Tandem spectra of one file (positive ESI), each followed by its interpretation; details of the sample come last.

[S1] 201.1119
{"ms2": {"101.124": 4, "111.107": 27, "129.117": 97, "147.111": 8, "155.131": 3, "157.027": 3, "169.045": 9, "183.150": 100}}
Ion formula probably C10H17O4+. A better scan would help confirm this. Some main peaks are unassigned, so the spectrum may be mixed. tR 426 s.

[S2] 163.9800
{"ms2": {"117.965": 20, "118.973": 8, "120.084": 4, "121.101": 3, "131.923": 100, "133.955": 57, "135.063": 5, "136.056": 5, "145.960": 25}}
Likely inorganic or metal-containing ion. tR 427 s.

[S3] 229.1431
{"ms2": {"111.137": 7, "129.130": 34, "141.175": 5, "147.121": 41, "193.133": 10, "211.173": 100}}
Ion formula probably C12H21O4+. A better scan would help confirm this. Some main peaks are unassigned, so the spectrum may be mixed. tR 427 s.

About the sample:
MS platform: LTQ Orbitrap Velos (Thermo Scientific)
Run type: pooled QC
Dataset: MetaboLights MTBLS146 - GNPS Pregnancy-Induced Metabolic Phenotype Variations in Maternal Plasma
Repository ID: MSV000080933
